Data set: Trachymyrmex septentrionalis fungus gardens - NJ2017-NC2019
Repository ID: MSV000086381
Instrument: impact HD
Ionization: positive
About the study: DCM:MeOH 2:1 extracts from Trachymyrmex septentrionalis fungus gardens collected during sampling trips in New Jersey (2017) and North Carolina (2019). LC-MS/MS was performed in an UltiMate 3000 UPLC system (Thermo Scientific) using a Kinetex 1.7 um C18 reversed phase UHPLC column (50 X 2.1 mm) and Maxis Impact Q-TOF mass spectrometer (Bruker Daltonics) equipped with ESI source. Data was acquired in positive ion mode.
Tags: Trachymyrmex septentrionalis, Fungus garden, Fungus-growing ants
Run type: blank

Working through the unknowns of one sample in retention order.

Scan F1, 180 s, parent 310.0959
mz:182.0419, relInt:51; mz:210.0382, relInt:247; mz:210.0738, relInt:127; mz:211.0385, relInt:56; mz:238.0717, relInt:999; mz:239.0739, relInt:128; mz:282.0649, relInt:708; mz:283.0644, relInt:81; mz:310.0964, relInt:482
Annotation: Losses from the precursor: C2H4 to 282.0649. Tentative formulas, best first: C11H20NO7S+ (score 0.18, explains 64%).

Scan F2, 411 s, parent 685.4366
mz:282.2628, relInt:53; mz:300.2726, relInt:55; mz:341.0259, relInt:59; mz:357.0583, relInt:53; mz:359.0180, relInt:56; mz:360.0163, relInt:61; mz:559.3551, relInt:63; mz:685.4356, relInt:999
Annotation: Tentative composition C42H63NaO4P+. This ion alone may not settle the call.

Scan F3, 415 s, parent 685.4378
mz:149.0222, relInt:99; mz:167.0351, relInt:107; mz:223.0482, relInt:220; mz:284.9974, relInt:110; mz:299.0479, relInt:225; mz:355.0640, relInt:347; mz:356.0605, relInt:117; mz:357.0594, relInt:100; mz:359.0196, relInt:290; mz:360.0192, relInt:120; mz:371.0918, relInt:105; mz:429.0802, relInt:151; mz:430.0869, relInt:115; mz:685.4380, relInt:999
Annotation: Tentative composition C42H63NaO4P+. This ion alone may not settle the call.

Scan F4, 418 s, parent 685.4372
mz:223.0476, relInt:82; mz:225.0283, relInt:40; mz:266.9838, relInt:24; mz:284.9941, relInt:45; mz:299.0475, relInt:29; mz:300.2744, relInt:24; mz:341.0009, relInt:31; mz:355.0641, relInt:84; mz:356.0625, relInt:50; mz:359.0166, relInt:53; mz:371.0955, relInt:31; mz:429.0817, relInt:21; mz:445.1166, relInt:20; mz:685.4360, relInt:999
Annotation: Tentative composition C42H63NaO4P+. This ion alone may not settle the call.

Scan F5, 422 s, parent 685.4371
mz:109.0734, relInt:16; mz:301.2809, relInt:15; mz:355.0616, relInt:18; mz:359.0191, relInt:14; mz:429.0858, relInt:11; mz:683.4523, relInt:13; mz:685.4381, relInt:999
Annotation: Composition C42H63NaO4P+; not identified further. This ion alone may not settle the call.

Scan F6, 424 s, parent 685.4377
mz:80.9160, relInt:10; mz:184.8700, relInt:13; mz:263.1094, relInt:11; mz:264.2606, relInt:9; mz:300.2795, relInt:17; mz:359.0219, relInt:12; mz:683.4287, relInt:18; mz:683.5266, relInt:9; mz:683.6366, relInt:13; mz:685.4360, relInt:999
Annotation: Composition C42H63NaO4P+; not identified further. This ion alone may not settle the call.

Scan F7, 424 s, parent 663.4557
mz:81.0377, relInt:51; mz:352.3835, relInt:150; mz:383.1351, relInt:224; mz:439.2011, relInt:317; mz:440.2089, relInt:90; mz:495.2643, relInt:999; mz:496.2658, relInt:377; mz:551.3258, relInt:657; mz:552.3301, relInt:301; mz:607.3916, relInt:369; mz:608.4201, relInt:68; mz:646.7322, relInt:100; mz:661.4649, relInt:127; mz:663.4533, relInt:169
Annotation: [M+H]+ of C42H63O4P, probably Tris(2,4-di-tert-butylphenyl)phosphate, CC(C)(C)c1ccc(OP(=O)(Oc2ccc(C(C)(C)C)cc2C(C)(C)C)Oc2ccc(C(C)(C)C)cc2C(C)(C)C)c(C(C)(C)C)c1.

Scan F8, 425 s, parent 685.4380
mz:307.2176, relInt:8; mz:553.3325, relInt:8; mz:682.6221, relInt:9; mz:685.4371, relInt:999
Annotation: Composition C42H63NaO4P+; not identified further. This ion alone may not settle the call.

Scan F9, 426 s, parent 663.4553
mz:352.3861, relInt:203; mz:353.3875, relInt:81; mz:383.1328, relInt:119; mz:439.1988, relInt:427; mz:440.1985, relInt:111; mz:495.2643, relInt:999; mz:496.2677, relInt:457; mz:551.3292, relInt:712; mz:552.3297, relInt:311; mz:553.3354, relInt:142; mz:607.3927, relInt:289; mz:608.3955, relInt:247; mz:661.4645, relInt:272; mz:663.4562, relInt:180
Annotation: Composition C42H64O4P+; not identified further. A better scan would help confirm this.

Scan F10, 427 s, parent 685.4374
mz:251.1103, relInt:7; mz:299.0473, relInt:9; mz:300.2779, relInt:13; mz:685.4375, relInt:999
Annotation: [M+Na]+ of C42H63O4P, probably Tris(2,4-di-tert-butylphenyl)phosphate, CC(C)(C)c1ccc(OP(=O)(Oc2ccc(C(C)(C)C)cc2C(C)(C)C)Oc2ccc(C(C)(C)C)cc2C(C)(C)C)c(C(C)(C)C)c1. Class: Organic phosphoric acids and derivatives. This ion alone may not settle the call.

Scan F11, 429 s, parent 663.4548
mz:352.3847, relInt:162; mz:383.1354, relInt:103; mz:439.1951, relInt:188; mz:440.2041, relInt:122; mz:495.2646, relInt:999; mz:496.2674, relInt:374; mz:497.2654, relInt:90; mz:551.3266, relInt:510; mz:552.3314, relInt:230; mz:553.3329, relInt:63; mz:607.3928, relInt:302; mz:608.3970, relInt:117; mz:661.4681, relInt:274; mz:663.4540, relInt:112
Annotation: [M+H]+ of C42H63O4P, probably Tris(2,4-di-tert-butylphenyl)phosphate, CC(C)(C)c1ccc(OP(=O)(Oc2ccc(C(C)(C)C)cc2C(C)(C)C)Oc2ccc(C(C)(C)C)cc2C(C)(C)C)c(C(C)(C)C)c1.

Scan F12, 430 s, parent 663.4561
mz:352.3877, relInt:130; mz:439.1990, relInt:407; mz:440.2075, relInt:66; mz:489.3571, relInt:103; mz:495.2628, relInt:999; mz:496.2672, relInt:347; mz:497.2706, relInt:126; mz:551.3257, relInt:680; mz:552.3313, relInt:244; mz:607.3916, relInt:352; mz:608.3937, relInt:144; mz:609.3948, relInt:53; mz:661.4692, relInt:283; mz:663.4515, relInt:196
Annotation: Composition C42H64O4P+; not identified further. A better scan would help confirm this.

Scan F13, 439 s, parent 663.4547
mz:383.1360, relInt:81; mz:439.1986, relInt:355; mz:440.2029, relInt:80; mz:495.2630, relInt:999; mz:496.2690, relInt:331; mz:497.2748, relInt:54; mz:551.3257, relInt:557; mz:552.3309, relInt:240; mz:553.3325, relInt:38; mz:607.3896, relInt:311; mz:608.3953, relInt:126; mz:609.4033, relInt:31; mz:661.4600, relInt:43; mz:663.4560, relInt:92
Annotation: Composition C42H64O4P+; not identified further. A better scan would help confirm this.

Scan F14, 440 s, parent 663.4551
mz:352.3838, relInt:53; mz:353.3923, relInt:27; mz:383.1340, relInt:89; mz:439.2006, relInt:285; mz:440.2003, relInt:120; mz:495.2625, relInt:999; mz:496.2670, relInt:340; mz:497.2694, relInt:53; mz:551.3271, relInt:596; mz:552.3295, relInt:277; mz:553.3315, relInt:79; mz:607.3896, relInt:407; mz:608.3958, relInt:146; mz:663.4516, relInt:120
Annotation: Composition C42H64O4P+; not identified further. A better scan would help confirm this.

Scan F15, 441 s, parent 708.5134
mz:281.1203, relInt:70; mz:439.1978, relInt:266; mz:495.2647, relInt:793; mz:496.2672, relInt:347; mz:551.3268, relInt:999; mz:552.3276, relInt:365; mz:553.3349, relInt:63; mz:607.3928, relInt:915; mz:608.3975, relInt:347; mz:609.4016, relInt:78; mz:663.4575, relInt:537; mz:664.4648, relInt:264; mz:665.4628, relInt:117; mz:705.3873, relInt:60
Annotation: Tentative formulas, best first: C44H71NO4P+ (score 0.12, explains 45%).
